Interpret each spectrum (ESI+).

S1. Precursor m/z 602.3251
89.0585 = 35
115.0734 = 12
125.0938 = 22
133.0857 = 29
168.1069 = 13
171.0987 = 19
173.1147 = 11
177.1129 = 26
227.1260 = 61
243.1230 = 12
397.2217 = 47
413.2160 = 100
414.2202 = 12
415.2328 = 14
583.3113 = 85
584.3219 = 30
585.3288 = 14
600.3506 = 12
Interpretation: Tentative composition C30H49O12+. The selected precursor is its M+1 isotope peak. Elutes at 296 s.

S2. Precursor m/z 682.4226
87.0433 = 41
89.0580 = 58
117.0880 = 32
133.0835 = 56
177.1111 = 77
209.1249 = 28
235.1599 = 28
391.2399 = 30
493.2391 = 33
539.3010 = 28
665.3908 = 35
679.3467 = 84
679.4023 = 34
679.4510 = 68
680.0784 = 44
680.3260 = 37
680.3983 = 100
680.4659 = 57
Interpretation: Precursor loses NH3 to 665.3908. Low-mass fragments fit 87.0433 C4H7O2+. Elutes at 296 s.

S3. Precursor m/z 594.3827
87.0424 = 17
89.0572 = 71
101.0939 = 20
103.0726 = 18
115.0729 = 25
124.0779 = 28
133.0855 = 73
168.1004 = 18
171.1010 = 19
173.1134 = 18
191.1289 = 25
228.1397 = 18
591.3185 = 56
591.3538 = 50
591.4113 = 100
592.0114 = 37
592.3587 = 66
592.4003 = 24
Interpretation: Low-mass fragments fit 171.1010 C9H15O3+. Elutes at 296 s.

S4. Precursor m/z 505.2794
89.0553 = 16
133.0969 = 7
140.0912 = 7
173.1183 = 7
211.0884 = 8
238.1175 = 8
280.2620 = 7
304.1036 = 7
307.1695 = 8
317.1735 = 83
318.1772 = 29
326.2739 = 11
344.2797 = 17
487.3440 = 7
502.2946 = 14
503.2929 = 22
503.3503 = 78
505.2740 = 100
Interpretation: Tentative composition C28H41O8+. A better scan would help confirm this. Elutes at 298 s.

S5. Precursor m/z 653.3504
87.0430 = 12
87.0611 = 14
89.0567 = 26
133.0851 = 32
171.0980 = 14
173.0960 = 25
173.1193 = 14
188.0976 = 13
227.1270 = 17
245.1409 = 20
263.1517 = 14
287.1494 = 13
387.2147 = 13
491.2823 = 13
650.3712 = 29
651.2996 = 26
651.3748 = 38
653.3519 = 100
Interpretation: Low-mass fragments fit 87.0430 C4H7O2+. Elutes at 298 s.

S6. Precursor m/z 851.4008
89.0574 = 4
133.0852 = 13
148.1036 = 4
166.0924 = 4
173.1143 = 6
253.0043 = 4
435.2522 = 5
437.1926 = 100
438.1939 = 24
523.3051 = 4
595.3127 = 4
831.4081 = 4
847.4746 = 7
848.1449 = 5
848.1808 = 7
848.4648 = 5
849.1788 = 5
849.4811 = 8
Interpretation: Tentative composition C48H60NaO12+. A better scan would help confirm this. (p = 0.77). Elutes at 301 s.
Fragment ions: m/z 437.1926 C26H29O6+ | m/z 435.2522 C19H40NaO9+

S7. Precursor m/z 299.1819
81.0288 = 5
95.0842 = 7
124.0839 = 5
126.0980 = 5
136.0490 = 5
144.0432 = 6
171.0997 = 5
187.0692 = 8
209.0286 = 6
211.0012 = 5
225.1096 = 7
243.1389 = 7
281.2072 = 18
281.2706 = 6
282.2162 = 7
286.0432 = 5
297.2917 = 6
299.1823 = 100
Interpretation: Low-mass fragments fit 95.0842 C7H11+. Elutes at 306 s.

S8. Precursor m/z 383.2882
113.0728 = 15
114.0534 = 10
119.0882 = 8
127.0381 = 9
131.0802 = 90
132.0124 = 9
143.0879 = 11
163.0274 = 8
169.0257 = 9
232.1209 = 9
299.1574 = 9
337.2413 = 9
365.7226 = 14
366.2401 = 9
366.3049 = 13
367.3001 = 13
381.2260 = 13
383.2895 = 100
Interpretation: Tentative composition C21H39N2O4+. A better scan would help confirm this. Elutes at 306 s.

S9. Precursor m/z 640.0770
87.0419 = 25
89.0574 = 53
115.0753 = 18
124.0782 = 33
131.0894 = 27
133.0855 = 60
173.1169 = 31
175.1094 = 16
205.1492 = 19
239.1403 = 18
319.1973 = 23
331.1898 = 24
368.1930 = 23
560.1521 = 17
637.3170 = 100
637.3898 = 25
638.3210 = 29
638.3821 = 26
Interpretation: Unassigned. Elutes at 312 s.

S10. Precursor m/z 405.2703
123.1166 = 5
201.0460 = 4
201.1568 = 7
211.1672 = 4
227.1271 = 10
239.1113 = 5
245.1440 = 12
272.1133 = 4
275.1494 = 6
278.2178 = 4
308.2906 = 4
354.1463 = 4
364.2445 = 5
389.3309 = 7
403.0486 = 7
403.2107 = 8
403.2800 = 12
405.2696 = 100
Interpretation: Low-mass fragments fit 123.1166 C9H15+. Elutes at 317 s.

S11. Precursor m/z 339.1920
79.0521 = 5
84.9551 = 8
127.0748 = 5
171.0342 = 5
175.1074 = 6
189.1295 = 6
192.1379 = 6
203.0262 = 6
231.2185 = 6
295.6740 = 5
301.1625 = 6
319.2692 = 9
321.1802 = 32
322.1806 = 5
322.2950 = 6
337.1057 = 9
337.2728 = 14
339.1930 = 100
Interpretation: Precursor loses H2O to 321.1802. Low-mass fragments fit 127.0748 C7H11O2+. Elutes at 320 s.

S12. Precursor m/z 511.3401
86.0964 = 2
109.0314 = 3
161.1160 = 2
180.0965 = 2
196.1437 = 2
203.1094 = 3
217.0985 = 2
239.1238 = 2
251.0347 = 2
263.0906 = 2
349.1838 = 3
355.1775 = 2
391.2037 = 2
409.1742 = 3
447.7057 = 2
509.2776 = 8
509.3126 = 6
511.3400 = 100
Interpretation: Low-mass fragments fit 161.1160 C8H17O3+, 86.0964 C5H12N+. Possible markers: 86.0964 (leucine or isoleucine immonium). Elutes at 322 s.

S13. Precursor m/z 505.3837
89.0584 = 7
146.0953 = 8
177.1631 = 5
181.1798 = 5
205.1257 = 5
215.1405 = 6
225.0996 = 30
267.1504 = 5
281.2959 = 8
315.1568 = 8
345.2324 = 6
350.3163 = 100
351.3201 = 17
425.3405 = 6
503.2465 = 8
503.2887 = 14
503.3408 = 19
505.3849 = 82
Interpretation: Low-mass fragments fit 146.0953 C10H12N+, 89.0584 C4H9O2+. Elutes at 324 s.

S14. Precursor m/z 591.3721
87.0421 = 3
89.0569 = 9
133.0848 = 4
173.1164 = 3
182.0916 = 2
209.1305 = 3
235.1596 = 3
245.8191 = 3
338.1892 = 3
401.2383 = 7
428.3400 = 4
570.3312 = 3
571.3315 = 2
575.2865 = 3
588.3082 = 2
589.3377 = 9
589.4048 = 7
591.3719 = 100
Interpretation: Low-mass fragments fit 173.1164 C9H17O3+. Elutes at 327 s.

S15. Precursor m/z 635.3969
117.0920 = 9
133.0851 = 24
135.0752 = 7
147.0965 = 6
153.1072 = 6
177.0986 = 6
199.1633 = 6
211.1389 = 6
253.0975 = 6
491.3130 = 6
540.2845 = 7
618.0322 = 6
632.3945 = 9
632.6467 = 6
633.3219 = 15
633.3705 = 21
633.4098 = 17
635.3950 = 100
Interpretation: No confident match or formula. Elutes at 328 s.

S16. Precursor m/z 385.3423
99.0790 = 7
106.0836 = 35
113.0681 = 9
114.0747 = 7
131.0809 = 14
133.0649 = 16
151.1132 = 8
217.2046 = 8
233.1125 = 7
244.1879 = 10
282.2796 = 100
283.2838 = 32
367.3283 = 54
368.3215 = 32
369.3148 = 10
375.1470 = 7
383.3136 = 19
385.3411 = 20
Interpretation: Tentative composition C22H45N2O3+. Elutes at 342 s.

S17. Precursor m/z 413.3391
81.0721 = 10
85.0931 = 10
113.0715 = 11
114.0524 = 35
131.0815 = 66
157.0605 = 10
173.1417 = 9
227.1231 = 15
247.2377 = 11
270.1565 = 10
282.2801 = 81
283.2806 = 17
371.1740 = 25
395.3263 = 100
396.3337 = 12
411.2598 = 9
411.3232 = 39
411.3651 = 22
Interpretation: Tentative composition C23H45N2O4+. A better scan would help confirm this. Elutes at 348 s.

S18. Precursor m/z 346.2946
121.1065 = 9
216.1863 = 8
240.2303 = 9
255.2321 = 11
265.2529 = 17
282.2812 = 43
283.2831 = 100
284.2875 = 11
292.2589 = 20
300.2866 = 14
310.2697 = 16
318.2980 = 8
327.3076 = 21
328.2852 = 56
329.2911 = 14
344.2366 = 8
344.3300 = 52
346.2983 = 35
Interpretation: Tentative composition C19H40NO4+. Elutes at 348 s.

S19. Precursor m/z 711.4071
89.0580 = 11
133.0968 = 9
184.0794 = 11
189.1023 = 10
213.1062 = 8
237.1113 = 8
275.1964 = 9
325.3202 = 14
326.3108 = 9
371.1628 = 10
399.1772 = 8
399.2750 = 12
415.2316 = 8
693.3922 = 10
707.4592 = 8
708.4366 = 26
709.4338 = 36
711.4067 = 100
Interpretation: Tentative composition C39H60NaO10+. This ion alone may not settle the call. Elutes at 349 s.

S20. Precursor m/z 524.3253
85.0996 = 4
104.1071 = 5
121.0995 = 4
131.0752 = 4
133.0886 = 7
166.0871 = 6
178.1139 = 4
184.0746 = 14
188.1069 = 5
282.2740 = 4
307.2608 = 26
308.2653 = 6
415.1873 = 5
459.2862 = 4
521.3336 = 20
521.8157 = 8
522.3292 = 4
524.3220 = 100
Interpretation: Low-mass fragments fit 121.0995 C9H13+. Elutes at 355 s.

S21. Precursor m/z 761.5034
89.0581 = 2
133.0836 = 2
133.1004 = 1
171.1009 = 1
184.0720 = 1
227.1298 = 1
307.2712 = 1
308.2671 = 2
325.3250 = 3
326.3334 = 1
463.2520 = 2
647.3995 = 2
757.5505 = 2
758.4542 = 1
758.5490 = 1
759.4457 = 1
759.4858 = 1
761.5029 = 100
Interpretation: Low-mass fragments fit 171.1009 C9H15O3+, 133.1004 C10H13+. Elutes at 355 s.

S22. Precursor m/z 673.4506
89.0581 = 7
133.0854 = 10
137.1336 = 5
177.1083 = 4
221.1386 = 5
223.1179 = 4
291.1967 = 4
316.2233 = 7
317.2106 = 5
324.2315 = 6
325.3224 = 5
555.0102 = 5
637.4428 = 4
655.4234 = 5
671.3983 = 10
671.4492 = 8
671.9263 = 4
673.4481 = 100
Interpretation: Tentative composition C34H66NaO11+. This spectrum alone may not be enough to confirm it. Elutes at 357 s.

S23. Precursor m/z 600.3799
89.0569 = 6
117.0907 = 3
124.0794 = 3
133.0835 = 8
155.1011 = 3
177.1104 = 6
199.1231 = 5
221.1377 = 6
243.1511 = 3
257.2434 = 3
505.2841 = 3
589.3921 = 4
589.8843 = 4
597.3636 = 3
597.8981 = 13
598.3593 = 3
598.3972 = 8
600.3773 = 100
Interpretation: Low-mass fragments fit 117.0907 C6H13O2+. Elutes at 360 s.

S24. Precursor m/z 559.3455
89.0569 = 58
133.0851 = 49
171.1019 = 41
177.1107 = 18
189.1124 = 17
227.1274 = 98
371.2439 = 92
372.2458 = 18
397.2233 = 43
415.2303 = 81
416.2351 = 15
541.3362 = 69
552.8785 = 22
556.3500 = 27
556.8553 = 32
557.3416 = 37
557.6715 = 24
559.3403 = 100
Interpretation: Tentative composition C29H51O10+. A better scan would help confirm this. Elutes at 369 s.

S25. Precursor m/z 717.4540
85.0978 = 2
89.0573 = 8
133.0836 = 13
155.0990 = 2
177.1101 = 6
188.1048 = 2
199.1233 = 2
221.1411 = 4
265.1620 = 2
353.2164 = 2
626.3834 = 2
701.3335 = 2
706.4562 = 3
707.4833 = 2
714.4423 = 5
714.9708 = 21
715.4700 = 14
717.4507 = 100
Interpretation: Unassigned. Elutes at 370 s.
